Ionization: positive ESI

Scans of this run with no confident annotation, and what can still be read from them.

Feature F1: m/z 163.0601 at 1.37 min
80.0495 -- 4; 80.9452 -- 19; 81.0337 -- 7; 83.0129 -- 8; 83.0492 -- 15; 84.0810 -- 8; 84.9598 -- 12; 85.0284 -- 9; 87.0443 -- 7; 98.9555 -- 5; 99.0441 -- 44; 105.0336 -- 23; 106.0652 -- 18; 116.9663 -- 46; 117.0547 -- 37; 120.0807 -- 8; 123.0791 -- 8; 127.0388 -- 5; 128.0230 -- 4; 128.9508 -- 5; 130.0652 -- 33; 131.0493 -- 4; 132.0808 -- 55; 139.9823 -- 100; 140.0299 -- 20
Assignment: Losses from the precursor: CH2O2 to 117.0547, CH2O2 + H2O to 99.0441. The ion is C6H11O5+. Some main peaks are unassigned, so the spectrum may be mixed.

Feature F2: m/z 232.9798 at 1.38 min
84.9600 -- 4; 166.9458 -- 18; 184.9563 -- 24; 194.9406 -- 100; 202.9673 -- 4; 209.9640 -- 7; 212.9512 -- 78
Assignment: Reads as inorganic or metal-containing ion.

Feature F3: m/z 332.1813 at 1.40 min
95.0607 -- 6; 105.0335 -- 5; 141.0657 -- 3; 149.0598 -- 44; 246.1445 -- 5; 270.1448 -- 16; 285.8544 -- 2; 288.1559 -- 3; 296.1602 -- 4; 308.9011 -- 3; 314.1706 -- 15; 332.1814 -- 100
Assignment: Losses from the precursor: H2O to 314.1706. Best ion formula, uncertain: C14H26N3O6+.

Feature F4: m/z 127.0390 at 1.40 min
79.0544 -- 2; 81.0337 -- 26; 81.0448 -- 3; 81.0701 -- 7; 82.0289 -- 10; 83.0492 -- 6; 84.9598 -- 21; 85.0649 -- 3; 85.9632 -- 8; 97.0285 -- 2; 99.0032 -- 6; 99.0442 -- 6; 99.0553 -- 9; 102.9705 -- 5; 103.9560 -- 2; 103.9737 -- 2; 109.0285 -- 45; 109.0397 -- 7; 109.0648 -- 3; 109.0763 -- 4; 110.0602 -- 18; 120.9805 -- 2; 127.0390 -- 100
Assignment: Losses from the precursor: H2O to 109.0285, CO to 99.0442, CO2 to 83.0492, CH2O2 to 81.0337. The ion is C6H7O3+.

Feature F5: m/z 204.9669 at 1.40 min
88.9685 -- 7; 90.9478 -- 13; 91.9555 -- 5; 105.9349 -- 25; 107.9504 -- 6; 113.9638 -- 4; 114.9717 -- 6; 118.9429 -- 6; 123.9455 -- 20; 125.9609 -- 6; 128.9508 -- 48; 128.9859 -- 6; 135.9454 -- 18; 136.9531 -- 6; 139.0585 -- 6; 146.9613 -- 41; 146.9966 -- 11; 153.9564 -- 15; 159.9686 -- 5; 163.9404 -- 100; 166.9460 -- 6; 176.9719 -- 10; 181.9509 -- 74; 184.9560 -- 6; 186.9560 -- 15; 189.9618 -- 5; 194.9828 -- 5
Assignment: Reads as inorganic or metal-containing ion.

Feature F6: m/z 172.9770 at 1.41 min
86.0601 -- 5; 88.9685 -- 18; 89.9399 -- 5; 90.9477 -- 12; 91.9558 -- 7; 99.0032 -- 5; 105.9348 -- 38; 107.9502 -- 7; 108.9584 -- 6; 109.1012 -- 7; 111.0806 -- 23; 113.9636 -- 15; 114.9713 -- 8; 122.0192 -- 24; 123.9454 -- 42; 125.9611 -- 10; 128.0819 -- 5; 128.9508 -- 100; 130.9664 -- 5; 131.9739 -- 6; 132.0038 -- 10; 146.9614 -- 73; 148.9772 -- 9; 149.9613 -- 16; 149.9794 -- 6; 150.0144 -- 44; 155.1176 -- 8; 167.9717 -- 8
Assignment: Reads as inorganic or metal-containing ion.

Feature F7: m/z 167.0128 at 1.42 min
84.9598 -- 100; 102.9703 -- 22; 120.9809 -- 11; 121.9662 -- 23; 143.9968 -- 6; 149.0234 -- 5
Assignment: Reads as inorganic or metal-containing ion.

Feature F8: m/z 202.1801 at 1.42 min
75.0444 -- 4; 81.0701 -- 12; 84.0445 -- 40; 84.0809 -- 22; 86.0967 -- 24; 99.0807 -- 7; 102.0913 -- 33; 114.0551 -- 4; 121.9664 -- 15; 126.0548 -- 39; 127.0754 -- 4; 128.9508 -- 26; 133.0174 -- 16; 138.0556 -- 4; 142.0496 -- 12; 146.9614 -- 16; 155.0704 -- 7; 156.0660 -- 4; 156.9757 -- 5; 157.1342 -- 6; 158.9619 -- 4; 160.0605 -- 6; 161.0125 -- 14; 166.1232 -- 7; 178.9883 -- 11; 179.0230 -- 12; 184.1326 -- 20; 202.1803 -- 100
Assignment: C11H24NO2+; most likely C11H23NO2 as [M+H]+. No structure assigned.

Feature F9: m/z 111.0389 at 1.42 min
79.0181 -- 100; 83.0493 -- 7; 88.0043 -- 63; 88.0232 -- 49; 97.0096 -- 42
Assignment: No confident match or formula.

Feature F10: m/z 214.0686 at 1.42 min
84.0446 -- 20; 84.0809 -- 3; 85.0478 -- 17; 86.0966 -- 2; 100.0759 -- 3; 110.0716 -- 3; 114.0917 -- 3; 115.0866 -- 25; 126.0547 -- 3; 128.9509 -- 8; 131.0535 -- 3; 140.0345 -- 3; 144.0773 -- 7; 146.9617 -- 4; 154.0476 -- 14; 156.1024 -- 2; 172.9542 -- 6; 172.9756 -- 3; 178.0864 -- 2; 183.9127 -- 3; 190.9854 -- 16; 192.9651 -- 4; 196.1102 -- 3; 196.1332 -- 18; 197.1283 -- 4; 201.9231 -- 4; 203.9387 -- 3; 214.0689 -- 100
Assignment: Losses from the precursor: C2H4O2 to 154.0476. Small ions: 140.0345 C6H6NO3+, 114.0917 C6H12NO+, 100.0759 C5H10NO+, 84.0809 C5H10N+, 84.0446 C4H6NO+. Commonly read as 84.0446 (glutamate or glutamine fragment), though other structures fit.

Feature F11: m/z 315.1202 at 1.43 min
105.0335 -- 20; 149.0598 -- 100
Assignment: [M+H]+ of C18H18O5, probably Diethylene glycol dibenzoate, O=C(OCCOCCOC(=O)c1ccccc1)c1ccccc1.
Candidates for C18H18O5 [M+H]+, with the chance of each: Diethylene glycol dibenzoate, O=C(OCCOCCOC(=O)c1ccccc1)c1ccccc1: 0.85; other: 0.15

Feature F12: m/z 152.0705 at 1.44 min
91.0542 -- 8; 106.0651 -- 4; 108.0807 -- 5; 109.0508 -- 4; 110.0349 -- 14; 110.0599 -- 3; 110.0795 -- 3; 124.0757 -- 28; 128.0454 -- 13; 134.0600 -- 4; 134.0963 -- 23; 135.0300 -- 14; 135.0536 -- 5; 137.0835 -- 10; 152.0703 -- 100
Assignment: Losses from the precursor: H2O to 134.0600, CO to 124.0757, CO2 to 108.0807, CH2O2 to 106.0651. C8H10NO2+; most likely C8H9NO2 as [M+H]+. No structure assigned.

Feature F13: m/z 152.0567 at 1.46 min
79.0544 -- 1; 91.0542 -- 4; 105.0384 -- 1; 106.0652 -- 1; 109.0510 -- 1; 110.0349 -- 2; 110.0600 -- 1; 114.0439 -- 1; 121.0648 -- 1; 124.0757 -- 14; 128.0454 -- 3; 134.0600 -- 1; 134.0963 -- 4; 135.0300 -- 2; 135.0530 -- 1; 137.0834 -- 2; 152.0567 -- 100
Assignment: Losses from the precursor: NH3 to 135.0300. The ion is C5H6N5O+.

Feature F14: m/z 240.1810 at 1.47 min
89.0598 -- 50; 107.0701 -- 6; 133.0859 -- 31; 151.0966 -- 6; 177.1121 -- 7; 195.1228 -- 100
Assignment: Losses from the precursor: C2H7N to 195.1228. [M+NH4]+ of C10H22O5, probably 3,6,9,12-Tetraoxatetradecan-1-ol, CCOCCOCCOCCOCCO.
Candidates for C10H22O5 [M+NH4]+, with the chance of each: 3,6,9,12-Tetraoxatetradecan-1-ol, CCOCCOCCOCCOCCO: 0.71; other: 0.29

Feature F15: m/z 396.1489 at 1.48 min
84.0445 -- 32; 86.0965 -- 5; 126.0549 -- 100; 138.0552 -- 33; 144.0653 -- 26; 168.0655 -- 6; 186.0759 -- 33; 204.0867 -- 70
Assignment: C15H26NO11+; most likely C15H25NO11 as [M+H]+. No structure assigned. Likely class: Organooxygen compounds.
Candidates for C15H25NO11 [M+H]+, with the chance of each: CC(=O)NC1C(OC2C(C(=O)O)OC(C)C(O)C2O)OC(CO)C(O)C1O: 0.34; other: 0.66

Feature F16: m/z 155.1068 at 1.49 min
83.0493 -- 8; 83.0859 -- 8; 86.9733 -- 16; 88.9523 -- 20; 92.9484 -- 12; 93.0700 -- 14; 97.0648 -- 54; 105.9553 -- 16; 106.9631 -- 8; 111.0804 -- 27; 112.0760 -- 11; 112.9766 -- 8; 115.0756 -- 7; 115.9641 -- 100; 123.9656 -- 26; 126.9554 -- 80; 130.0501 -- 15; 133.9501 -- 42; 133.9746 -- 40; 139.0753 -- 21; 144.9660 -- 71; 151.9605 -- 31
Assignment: Best ion formula, uncertain: C9H15O2+. Some main peaks are unassigned, so the spectrum may be mixed.

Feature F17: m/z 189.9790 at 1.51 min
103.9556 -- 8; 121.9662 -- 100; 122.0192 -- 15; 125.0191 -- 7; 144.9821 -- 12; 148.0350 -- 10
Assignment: Reads as inorganic or metal-containing ion.

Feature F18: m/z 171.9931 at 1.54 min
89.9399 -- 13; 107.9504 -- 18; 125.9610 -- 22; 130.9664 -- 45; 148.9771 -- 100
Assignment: Reads as inorganic or metal-containing ion.

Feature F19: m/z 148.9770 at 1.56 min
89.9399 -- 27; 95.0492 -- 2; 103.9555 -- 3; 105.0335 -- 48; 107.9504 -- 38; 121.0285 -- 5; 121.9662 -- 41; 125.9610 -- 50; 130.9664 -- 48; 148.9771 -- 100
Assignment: Reads as inorganic or metal-containing ion.
